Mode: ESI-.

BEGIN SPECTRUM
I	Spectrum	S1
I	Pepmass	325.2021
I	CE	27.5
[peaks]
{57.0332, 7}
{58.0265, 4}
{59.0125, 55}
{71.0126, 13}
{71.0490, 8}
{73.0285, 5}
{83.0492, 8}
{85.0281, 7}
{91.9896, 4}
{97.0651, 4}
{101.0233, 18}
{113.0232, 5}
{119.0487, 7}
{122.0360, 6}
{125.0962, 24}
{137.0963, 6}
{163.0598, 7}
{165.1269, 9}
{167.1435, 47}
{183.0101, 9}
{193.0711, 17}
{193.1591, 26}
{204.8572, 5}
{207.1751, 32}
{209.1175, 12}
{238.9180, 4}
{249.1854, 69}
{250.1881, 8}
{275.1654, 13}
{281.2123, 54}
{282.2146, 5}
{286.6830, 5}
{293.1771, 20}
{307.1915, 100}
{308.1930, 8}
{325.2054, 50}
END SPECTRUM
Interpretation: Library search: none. No confident formula. Mass differences fit H2O to 307.1915, CH4O to 293.1771, CO2 to 281.2123, C5H8O4 to 193.1591. Fragments with one fitting formula: 122.0360 C5H4N3O-.

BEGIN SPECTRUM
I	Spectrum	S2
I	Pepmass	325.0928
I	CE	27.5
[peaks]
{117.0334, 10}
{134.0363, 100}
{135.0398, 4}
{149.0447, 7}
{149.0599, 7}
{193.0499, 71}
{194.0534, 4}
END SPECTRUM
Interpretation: Best ion formula, uncertain: C15H17O8-. This spectrum alone may not be enough to confirm it.

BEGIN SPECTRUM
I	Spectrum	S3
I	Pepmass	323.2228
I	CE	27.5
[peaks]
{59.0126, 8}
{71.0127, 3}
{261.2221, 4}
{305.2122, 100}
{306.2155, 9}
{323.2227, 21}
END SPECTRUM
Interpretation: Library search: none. Ranked ion formulas (unconfirmed): C19H31O4-, score 0.91. Top candidate: [M-H]- of C19H32O4. Assuming C19H31O4-: assigned ions: 305.2122 C19H29O3-, 261.2221 C18H29O-. Mass differences fit H2O to 305.2122.

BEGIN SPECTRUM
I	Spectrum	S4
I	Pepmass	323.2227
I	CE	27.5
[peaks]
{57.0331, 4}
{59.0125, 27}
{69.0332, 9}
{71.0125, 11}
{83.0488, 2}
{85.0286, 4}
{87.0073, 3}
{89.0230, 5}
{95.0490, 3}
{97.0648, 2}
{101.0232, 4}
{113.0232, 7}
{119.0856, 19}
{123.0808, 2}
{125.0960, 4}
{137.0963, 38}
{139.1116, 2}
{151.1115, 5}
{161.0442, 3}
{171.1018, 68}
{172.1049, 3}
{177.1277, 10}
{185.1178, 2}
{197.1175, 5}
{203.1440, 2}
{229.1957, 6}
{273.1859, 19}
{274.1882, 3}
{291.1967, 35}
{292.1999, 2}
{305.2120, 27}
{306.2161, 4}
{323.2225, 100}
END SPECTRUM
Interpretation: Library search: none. No confident formula. Mass differences fit H2O to 305.2120, CH4O to 291.1967.

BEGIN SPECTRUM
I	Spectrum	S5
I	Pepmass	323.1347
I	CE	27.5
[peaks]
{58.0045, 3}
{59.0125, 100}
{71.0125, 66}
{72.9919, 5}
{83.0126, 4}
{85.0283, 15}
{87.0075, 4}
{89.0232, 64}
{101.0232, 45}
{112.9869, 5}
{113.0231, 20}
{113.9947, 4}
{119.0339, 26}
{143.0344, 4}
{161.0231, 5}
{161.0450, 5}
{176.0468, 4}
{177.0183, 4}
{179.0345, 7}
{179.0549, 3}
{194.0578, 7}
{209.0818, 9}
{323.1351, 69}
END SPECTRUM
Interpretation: Best ion formula, uncertain: C13H23O9-. This spectrum alone may not be enough to confirm it.

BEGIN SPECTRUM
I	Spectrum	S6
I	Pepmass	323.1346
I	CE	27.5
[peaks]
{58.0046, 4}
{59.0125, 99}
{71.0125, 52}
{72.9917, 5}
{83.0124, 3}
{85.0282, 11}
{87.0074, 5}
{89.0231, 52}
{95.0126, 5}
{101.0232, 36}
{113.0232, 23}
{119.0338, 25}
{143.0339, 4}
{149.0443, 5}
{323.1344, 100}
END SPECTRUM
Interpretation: Best ion formula, uncertain: C13H23O9-. This spectrum alone may not be enough to confirm it.

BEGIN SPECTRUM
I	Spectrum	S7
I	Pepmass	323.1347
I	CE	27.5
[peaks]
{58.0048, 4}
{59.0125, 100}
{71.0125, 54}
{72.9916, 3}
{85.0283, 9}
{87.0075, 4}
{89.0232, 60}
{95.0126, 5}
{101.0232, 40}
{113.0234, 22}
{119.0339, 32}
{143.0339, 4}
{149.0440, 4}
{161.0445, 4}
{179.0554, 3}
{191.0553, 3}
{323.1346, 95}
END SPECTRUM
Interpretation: Best ion formula, uncertain: C13H23O9-. This spectrum alone may not be enough to confirm it.

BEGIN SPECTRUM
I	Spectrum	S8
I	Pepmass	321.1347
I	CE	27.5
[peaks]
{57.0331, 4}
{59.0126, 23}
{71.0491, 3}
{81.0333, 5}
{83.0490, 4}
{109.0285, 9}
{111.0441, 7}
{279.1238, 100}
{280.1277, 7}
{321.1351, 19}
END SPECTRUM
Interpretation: Best ion formula, uncertain: C17H21O6-.

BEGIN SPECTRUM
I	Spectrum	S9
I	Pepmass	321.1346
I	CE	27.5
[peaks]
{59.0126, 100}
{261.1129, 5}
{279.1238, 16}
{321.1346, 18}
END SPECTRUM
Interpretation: Fragments: 279.1238 C15H19O5-, 261.1129 C15H17O4-. Ion C17H21O6-, likely [M-H]- of C17H22O6; structure open.

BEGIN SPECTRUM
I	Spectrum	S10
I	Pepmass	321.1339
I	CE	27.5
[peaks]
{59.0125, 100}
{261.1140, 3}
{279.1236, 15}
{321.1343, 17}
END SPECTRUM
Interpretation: Ion C17H21O6-, likely [M-H]- of C17H22O6; structure open.

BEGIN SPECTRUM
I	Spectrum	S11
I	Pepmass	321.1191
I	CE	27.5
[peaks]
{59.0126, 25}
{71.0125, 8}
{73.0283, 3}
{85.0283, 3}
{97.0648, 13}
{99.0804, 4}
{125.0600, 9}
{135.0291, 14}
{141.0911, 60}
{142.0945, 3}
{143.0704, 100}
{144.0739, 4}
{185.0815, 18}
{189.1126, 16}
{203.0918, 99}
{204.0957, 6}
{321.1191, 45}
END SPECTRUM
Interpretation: Fragments: 203.0918 C9H15O5-, 189.1126 C9H17O4-, 185.0815 C9H13O4-, 135.0291 C4H7O5-, 125.0600 C7H9O2-. Best ion formula, uncertain: C13H21O9-.

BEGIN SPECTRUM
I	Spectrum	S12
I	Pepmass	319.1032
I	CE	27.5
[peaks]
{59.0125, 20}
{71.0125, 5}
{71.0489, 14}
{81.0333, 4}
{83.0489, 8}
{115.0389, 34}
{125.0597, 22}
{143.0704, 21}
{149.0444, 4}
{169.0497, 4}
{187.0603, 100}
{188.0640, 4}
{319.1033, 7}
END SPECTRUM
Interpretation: Best ion formula, uncertain: C13H19O9-.

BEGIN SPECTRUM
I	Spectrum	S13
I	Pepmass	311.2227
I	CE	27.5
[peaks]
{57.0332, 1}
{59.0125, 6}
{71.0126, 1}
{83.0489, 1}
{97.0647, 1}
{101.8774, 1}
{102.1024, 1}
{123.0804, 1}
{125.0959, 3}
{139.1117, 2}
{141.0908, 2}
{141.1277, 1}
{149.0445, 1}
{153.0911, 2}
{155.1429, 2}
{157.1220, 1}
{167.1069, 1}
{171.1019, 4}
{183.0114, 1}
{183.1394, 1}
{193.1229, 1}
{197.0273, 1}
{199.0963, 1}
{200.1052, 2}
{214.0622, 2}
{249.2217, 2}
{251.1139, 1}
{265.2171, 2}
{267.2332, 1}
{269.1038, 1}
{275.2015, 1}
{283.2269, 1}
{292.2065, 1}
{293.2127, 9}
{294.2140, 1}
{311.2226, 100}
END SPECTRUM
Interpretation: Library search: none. No confident formula. Mass differences fit H2O to 293.2127, 2 H2O to 275.2015, CO2 to 267.2332, CH2O2 to 265.2171.

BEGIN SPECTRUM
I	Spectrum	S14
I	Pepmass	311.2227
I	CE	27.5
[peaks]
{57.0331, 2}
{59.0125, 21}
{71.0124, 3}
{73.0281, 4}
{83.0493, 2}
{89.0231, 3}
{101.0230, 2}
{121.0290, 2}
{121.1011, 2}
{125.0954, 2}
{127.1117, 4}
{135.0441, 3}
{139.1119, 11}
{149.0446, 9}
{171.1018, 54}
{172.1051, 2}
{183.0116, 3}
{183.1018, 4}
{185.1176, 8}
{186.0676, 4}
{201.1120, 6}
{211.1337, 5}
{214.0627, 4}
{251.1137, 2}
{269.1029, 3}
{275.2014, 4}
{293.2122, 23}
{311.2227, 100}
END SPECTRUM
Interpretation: Best ion formula, uncertain: C18H31O4-. This spectrum alone may not be enough to confirm it.

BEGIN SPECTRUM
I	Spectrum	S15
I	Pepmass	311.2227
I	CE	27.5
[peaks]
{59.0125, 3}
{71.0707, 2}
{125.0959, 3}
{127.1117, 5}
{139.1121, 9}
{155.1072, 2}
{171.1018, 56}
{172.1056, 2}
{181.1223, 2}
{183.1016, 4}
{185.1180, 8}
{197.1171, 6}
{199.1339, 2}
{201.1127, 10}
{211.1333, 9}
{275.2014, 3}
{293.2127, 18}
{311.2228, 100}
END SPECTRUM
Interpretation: Best ion formula, uncertain: C18H31O4-. This spectrum alone may not be enough to confirm it.

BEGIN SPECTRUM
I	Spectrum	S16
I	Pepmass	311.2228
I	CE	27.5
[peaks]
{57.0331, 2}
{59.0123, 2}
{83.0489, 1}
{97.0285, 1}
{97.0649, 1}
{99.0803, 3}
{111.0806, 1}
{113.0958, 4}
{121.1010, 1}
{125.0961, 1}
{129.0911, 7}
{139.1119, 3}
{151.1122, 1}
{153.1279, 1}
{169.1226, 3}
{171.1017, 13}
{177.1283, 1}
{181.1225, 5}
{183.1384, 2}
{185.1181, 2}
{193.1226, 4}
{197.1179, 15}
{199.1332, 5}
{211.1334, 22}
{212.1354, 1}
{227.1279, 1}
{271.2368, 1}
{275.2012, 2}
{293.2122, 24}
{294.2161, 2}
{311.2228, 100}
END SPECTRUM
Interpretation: Best ion formula, uncertain: C18H31O4-. This spectrum alone may not be enough to confirm it.

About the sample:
Study organism: Liriodendron chinense
Mass spectrometer: Q Exactive
Project: Reference metabolome of Liriodendron chinense, several tissues, redundant spectra removed
